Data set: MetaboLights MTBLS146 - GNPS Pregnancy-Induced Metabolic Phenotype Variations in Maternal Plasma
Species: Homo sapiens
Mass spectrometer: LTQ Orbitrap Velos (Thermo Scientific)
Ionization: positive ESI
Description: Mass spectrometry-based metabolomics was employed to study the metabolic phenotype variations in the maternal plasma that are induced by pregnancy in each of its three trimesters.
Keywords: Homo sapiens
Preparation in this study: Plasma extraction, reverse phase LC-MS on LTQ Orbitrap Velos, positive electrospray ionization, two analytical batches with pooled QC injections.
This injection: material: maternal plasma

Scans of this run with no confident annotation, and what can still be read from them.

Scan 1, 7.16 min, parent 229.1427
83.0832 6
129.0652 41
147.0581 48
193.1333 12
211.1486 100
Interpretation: Tentative composition C12H21O4+. This scan alone may not settle the call. Some main peaks are unassigned, so the spectrum may be mixed.

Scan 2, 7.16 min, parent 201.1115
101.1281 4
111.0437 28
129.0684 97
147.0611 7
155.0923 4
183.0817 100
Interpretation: Tentative composition C10H17O4+. This scan alone may not settle the call.
Fragment ions: 129.0684: C10H9+ loss of H8O4; 111.0437: C6H7O2+ loss of C4H10O2

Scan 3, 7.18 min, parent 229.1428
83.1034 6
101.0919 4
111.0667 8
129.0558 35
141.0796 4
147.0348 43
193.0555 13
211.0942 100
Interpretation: Tentative composition C12H21O4+. This scan alone may not settle the call. Some main peaks are unassigned, so the spectrum may be mixed.

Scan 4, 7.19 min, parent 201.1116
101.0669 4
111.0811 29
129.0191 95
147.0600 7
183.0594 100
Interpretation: Tentative composition C10H17O4+. This scan alone may not settle the call.
Fragment ions: 129.0191: C5H5O4+ loss of C5H12; 111.0811: C7H11O+ loss of C3H6O3

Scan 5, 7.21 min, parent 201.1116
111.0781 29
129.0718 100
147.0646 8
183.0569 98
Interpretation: Tentative composition C10H17O4+. This scan alone may not settle the call. Some main peaks are unassigned, so the spectrum may be mixed.

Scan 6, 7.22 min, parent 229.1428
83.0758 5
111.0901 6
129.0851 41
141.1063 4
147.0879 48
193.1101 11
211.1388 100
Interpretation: Tentative composition C12H21O4+. This scan alone may not settle the call. Some main peaks are unassigned, so the spectrum may be mixed.

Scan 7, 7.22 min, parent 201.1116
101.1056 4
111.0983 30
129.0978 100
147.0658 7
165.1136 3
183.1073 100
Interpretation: Tentative composition C10H17O4+. This scan alone may not settle the call. Some main peaks are unassigned, so the spectrum may be mixed.

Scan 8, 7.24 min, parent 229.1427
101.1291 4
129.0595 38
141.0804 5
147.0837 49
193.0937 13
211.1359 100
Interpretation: C12H21O4+; most likely C12H20O4 as [M+H]+. No structure assigned. Some main peaks are unassigned, so the spectrum may be mixed.

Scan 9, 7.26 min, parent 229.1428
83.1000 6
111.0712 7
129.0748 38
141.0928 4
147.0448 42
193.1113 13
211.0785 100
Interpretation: The ion is C12H21O4+. This scan alone may not settle the call. Some main peaks are unassigned, so the spectrum may be mixed.

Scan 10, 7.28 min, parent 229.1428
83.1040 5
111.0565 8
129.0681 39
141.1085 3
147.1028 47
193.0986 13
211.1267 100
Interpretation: Tentative composition C12H21O4+. This scan alone may not settle the call. Some main peaks are unassigned, so the spectrum may be mixed.

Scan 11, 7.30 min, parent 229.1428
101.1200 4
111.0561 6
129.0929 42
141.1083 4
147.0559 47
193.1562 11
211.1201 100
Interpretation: The ion is C12H21O4+. This scan alone may not settle the call. Some main peaks are unassigned, so the spectrum may be mixed.

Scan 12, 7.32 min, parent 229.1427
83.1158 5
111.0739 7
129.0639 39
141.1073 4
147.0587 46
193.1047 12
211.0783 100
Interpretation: The ion is C12H21O4+. This scan alone may not settle the call. Some main peaks are unassigned, so the spectrum may be mixed.

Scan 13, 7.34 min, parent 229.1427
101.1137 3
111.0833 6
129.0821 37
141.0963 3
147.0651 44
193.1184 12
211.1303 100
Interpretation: The ion is C12H21O4+.

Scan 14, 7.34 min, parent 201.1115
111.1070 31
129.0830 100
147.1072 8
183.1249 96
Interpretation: Tentative composition C10H17O4+. This scan alone may not settle the call. Some main peaks are unassigned, so the spectrum may be mixed.

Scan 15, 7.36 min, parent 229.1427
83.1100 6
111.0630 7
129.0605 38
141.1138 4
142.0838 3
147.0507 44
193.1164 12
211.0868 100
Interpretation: Tentative composition C12H21O4+. This scan alone may not settle the call. Some main peaks are unassigned, so the spectrum may be mixed.

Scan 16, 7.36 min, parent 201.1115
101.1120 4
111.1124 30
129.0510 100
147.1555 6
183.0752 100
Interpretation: Tentative composition C10H17O4+. This scan alone may not settle the call. Some main peaks are unassigned, so the spectrum may be mixed.

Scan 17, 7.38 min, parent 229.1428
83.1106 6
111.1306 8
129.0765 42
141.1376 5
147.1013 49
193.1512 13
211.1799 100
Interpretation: The ion is C12H21O4+. This scan alone may not settle the call. Some main peaks are unassigned, so the spectrum may be mixed.

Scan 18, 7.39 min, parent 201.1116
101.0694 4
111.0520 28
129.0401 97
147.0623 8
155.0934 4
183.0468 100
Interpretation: Tentative composition C10H17O4+. This scan alone may not settle the call. Some main peaks are unassigned, so the spectrum may be mixed.

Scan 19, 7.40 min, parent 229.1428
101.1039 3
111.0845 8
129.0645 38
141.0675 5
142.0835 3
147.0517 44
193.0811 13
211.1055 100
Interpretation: Tentative composition C12H21O4+. This scan alone may not settle the call. Some main peaks are unassigned, so the spectrum may be mixed.
